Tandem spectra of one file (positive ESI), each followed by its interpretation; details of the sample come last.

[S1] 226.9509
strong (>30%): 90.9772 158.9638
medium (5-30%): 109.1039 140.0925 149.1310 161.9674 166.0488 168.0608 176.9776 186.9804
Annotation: Likely salt cluster ion: C3HO4F3Na3+. This scan alone may not settle the call. (p = 0.95). Eluted at 9.9 min.

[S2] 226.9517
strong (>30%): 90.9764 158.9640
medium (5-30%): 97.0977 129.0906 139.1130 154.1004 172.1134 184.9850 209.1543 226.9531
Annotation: Likely salt cluster ion: C3HO4F3Na3+. This scan alone may not settle the call. (p = 0.95). Eluted at 9.9 min.

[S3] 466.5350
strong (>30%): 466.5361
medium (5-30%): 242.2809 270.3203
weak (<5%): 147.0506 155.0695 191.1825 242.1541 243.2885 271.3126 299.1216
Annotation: Tentative composition C32H68N+. Eluted at 9.7 min.

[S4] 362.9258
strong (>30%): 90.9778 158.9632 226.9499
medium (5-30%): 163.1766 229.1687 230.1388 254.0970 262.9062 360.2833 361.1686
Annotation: Likely inorganic or metal-containing ion. This scan alone may not settle the call. (p = 0.77). Eluted at 9.9 min.

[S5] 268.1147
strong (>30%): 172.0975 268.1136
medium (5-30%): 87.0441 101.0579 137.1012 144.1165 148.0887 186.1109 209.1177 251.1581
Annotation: Tentative composition C11H19NNaO5+. This scan alone may not settle the call. Eluted at 9.5 min.

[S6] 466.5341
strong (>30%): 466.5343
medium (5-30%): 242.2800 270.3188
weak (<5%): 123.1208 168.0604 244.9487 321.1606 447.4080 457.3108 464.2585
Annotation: Tentative composition C32H68N+. Eluted at 9.5 min.

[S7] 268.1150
strong (>30%): 186.1117 [C9H16NO3+ loss of C2H3NaO2] 268.1171 [C11H19NNaO5+ precursor]
medium (5-30%): 84.0650 86.0581 126.0990 147.1248 172.0972 [C8H14NO3+ loss of C3H5NaO2] 173.0993 188.1208 208.1005
Annotation: Ion C11H19NNaO5+, likely [M+Na]+ of C11H19NO5; structure open. This scan alone may not settle the call. (p = 0.73). Eluted at 9.4 min.
Candidates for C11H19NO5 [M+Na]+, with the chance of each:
  CC(=O)OCCCN(CCOC(C)=O)C(C)=O (in silico) (0.08)
  CC(=O)OCCN1CCC(O)C1COC(C)=O (0.04)
  none of these (0.88)

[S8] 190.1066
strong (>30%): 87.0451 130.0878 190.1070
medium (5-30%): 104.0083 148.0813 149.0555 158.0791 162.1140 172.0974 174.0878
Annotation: The ion is C8H16NO4+. This scan alone may not settle the call. Eluted at 9.9 min.

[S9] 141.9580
strong (>30%): 97.9673 [CHNNaOS+ loss of CO2] 113.9629 [CHNNaO2S+ loss of CO] 141.9568 [C2HNNaO3S+ precursor]
medium (5-30%): 90.9505 108.9655 110.9744 115.9646 116.9741 126.9715 131.9734
Annotation: Tentative composition C2HNNaO3S+. This scan alone may not settle the call. (p = 0.70). Eluted at 10.0 min.

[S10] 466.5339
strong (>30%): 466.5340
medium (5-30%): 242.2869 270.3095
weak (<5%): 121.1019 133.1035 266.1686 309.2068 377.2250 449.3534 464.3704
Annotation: Tentative composition C32H68N+. This scan alone may not settle the call. Eluted at 9.7 min.

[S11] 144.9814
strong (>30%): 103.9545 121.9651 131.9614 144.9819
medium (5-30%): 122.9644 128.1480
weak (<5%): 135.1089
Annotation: Likely inorganic or metal-containing ion. (p = 0.80). Eluted at 9.5 min.

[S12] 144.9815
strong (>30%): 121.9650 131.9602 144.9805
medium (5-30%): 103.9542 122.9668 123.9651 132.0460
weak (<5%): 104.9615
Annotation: Likely inorganic or metal-containing ion. (p = 0.80). Eluted at 9.5 min.

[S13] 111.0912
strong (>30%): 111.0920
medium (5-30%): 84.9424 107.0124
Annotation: Tentative composition C6H11N2+. This scan alone may not settle the call. Eluted at 9.9 min.

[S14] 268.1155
strong (>30%): 101.0572 172.0945 [C6H15NNaO3+ loss of C5H4O2] 186.1122 [C9H16NO3+ loss of C2H3NaO2] 268.1143 [C11H19NNaO5+ precursor]
medium (5-30%): 125.0566 [C5H10NaO2+ loss of C6H9NO3] 154.1200 [C7H17NNaO+ loss of C4H2O4] 183.1140 187.1172 249.1834 266.1493
Annotation: Ion C11H19NNaO5+, likely [M+Na]+ of C11H19NO5; structure open. This scan alone may not settle the call. (p = 0.71). Eluted at 9.5 min.

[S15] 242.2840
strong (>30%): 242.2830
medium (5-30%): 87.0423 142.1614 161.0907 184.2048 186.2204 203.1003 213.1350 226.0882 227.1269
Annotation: Tentative composition C16H36N+. Eluted at 9.9 min.

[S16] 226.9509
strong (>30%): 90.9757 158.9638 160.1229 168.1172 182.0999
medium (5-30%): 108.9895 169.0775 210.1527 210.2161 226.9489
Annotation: Likely inorganic or metal-containing ion. This scan alone may not settle the call. (p = 0.75). Eluted at 9.9 min.

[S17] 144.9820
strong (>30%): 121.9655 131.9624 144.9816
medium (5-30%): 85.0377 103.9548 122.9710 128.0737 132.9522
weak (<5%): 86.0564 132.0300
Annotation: Likely iron adduct ion: FeC3H7NO2+. This scan alone may not settle the call. (p = 0.92). Eluted at 9.4 min.

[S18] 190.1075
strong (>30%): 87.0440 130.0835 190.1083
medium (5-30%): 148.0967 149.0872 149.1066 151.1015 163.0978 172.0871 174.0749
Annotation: Tentative composition C8H16NO4+. Eluted at 9.9 min.

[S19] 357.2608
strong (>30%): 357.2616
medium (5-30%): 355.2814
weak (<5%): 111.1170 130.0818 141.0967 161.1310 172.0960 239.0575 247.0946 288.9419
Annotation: Small ions: 111.1170 C8H15+. No formula scored well. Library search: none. Eluted at 9.8 min.

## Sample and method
Listed for the study as a whole: Homo sapiens, environmental samples
MS platform: maXis
Preparation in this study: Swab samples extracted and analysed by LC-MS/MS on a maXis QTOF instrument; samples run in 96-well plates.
Material: house wall surface
Dataset: Amazon skin and environmental samples
MassIVE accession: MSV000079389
